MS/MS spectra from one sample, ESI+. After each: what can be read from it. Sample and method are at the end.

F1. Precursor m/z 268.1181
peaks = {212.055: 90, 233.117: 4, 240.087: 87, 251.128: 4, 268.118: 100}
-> Precursor loses C2H4 to 240.087, C4H8 to 212.055. Fragment formulas: 240.087 C11H14NO5+, 212.055 C9H10NO5+. Likely formula C13H17NO5 ([M+H]+, ion C13H18NO5+). Eluted at 7.0 min.
Ranked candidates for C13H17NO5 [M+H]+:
- diethyl 2,6-dimethyl-1-oxidopyridin-1-ium-3,5-dicarboxylate, CCOC(=O)c1cc(C(=O)OCC)c(C)[n+]([O-])c1C 0.22
- not listed 0.78

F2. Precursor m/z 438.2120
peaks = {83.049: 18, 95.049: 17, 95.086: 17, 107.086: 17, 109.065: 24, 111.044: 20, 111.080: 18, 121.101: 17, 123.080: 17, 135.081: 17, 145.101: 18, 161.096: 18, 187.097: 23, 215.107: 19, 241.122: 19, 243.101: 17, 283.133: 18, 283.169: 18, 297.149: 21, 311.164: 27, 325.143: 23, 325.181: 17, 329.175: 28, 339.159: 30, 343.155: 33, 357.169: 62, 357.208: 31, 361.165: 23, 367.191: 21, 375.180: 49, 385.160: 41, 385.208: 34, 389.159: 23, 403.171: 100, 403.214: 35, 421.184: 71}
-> Main product ions: 375.180 C21H27O6+, 357.169 C21H25O5+, 343.155 C20H23O5+, 339.159 C21H23O4+, 329.175 C20H25O4+, 311.164 C20H23O3+. Likely formula C22H28O8 ([M+NH4]+, ion C22H32NO8+). Eluted at 6.9 min.

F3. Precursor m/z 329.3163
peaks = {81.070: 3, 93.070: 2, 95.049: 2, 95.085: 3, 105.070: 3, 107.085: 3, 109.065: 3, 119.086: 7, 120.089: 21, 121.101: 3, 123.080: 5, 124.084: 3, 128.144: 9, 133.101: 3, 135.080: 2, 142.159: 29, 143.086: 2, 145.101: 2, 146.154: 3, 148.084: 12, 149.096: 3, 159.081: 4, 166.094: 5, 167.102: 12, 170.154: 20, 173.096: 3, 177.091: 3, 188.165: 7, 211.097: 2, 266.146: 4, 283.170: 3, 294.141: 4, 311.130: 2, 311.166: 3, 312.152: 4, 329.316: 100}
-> Likely formula C19H40N2O2 ([M+H]+, ion C19H41N2O2+). This scan alone may not settle the call. Eluted at 6.7 min.

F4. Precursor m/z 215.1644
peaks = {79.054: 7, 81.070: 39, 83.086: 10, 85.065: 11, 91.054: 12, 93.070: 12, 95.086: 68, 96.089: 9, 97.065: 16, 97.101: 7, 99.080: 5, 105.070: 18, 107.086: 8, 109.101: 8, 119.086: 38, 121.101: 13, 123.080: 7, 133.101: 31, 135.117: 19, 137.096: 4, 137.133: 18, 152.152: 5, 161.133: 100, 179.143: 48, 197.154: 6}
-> Precursor loses 2 H2O to 179.143, 3 H2O to 161.133. Main product ions: 179.143 C12H19O+, 161.133 C12H17+, 133.101 C10H13+, 119.086 C9H11+, 95.086 C7H11+, 81.070 C6H9+. Likely formula C12H22O3 ([M+H]+, ion C12H23O3+). Eluted at 7.0 min.

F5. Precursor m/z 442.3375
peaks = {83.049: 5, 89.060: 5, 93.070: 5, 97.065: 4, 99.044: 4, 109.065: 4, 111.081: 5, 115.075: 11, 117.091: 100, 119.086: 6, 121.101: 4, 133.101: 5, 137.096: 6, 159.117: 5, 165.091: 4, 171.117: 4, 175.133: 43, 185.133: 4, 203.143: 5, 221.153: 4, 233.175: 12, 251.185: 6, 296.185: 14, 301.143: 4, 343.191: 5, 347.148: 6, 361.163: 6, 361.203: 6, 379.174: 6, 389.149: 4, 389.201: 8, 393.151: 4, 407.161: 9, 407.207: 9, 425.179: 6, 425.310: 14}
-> Precursor loses NH3 to 425.310. [M+NH4]+ of C21H44O8; probably PPG (7), CC(O)COC(C)COC(C)COC(C)COC(C)COC(C)COC(C)CO or a near isomer. Likely class: Organooxygen compounds. This scan alone may not settle the call. Eluted at 6.8 min.

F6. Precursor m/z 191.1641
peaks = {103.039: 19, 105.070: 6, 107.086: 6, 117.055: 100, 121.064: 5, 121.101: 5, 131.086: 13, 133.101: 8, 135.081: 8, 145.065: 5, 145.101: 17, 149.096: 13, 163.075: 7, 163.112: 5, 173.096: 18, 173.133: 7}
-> Ion formula probably C10H23O3+. The call may need more than this one scan. Some main peaks are unassigned, so the spectrum may be mixed. Eluted at 6.8 min.

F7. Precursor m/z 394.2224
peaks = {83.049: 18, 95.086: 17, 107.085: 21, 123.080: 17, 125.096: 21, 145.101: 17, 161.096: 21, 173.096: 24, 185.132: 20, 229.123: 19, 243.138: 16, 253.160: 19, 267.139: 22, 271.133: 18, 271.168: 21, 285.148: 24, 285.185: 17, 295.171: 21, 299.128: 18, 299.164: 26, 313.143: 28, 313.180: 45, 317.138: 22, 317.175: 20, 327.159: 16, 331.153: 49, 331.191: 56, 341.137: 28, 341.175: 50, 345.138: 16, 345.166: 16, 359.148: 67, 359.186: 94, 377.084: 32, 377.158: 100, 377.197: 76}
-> Precursor loses NH3 to 377.197, H2O + NH3 to 359.186. Fragment formulas: 377.197 C21H29O6+, 359.186 C21H27O5+, 341.175 C21H25O4+, 331.191 C20H27O4+. Likely formula C21H28O6 ([M+NH4]+, ion C21H32NO6+). Eluted at 7.1 min.

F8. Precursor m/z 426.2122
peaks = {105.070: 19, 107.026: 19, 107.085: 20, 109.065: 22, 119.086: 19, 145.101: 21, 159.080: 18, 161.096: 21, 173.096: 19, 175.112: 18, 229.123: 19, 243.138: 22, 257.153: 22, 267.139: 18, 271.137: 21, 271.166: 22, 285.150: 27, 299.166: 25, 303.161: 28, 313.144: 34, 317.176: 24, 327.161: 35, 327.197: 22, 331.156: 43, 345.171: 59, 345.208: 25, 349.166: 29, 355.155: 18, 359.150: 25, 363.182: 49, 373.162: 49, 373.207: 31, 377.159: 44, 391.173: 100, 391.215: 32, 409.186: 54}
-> Precursor loses NH3 to 409.186. Fragment formulas: 409.186 C21H29O8+, 313.144 C19H21O4+, 243.138 C16H19O2+, 109.065 C7H9O+. Likely formula C21H28O8 ([M+NH4]+, ion C21H32NO8+). Eluted at 7.0 min.

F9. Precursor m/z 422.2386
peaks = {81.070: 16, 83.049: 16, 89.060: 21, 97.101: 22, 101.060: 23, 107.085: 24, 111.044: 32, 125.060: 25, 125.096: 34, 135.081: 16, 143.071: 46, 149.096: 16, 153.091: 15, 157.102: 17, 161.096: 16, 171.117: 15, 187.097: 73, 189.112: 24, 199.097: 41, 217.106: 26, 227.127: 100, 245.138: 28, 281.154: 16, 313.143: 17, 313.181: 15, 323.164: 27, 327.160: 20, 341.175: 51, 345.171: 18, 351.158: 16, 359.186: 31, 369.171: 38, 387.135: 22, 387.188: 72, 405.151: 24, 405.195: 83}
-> Likely formula C19H32O9 ([M+NH4]+, ion C19H36NO9+). This scan alone may not settle the call. Eluted at 6.8 min.

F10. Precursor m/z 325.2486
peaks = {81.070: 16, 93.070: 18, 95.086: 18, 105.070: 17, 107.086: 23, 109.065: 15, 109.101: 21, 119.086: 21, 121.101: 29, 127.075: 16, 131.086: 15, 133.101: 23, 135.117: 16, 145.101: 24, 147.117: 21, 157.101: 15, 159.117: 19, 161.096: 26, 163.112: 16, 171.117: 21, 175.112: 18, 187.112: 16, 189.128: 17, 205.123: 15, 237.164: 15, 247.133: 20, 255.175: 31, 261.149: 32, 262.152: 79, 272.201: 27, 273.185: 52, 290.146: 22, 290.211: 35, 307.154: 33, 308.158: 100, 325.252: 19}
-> Precursor loses H2O + NH3 to 290.211. Ion formula probably C18H33N2O3+. The call may need more than this one scan. Some main peaks are unassigned, so the spectrum may be mixed. Eluted at 6.8 min.

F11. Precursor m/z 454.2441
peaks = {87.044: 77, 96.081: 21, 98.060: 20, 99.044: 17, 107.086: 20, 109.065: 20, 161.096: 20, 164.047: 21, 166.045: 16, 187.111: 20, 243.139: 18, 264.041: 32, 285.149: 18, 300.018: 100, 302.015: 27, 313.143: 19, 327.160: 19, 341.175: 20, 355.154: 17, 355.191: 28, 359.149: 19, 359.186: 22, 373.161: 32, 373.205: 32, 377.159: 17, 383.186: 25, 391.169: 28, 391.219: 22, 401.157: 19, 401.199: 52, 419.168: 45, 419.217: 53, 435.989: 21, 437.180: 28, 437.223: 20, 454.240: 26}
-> Ion formula probably C23H36NO8+. Eluted at 6.9 min.

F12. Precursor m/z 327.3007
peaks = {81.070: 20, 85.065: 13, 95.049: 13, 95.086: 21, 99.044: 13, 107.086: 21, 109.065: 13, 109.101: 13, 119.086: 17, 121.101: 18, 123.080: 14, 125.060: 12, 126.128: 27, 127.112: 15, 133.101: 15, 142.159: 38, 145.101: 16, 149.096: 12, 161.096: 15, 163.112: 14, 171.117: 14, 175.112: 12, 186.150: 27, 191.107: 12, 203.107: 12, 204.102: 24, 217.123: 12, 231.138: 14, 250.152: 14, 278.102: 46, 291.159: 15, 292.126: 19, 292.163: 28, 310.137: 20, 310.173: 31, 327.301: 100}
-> Likely formula C19H38N2O2 ([M+H]+, ion C19H39N2O2+). This scan alone may not settle the call. Eluted at 6.9 min.

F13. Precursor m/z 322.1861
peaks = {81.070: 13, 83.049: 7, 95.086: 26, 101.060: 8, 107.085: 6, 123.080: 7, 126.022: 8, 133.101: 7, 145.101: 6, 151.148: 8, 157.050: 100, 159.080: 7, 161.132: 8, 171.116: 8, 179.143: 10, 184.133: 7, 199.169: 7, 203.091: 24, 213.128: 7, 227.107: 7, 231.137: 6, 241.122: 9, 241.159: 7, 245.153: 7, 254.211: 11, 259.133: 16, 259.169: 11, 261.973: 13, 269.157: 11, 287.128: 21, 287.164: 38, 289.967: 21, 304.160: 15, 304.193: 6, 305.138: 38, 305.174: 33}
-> Fragment formulas: 203.091 C9H15O5+, 179.143 C12H19O+, 157.050 C7H9O4+, 151.148 C11H19+, 95.086 C7H11+, 81.070 C6H9+. Ion formula probably C14H28NO7+. Eluted at 6.8 min.

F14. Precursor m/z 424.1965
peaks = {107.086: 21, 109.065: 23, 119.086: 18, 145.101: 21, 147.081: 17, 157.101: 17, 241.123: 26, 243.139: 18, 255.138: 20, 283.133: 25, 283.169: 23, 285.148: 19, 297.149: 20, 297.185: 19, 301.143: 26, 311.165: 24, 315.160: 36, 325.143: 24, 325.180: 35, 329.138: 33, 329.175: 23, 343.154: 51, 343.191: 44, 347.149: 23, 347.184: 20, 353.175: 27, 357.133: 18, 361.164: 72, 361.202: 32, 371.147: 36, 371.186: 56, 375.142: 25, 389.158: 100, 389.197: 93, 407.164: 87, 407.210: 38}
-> Peaks explained: 361.164 C20H25O6+, 343.154 C20H23O5+, 329.138 C19H21O5+, 315.160 C19H23O4+, 301.143 C18H21O4+, 241.123 C16H17O2+. Likely formula C21H26O8 ([M+NH4]+, ion C21H30NO8+). Eluted at 6.8 min.

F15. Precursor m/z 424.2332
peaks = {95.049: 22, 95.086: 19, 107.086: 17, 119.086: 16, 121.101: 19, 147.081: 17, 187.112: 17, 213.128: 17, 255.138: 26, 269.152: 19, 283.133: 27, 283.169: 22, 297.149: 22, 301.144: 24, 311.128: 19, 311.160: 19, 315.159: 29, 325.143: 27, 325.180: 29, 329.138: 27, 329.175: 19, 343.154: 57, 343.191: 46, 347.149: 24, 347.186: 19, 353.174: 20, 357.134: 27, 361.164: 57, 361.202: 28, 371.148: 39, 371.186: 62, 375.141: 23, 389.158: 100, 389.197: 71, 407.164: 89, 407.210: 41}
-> Precursor loses H2O + NH3 to 389.197. Fragments: 389.197 C22H29O6+, 371.186 C22H27O5+, 361.164 C20H25O6+. Likely formula C22H30O7 ([M+NH4]+, ion C22H34NO7+). Eluted at 6.7 min.

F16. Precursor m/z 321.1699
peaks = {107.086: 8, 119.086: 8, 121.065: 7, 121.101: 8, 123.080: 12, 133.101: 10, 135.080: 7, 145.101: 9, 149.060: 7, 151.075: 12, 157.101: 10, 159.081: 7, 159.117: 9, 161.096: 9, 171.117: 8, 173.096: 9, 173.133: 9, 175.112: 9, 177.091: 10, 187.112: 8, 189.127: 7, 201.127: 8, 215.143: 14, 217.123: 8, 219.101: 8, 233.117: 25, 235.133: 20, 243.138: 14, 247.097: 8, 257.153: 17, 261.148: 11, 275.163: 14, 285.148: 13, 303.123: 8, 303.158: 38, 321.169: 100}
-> Precursor loses 2 H2O to 285.148, CH2O2 to 275.163, C2H4O2 to 261.148, CH2O2 + H2O to 257.153. Main product ions: 235.133 C14H19O3+, 233.117 C14H17O3+. Ion formula C18H25O5+; adduct and structure open. Eluted at 6.7 min.

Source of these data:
Source given for the study: Ocean Environmental Samples
Instrument: Q Exactive
Method: Q Exactive LC-MS
Dataset: 220420 PlumesBlooms EnvMetabOrbi
MassIVE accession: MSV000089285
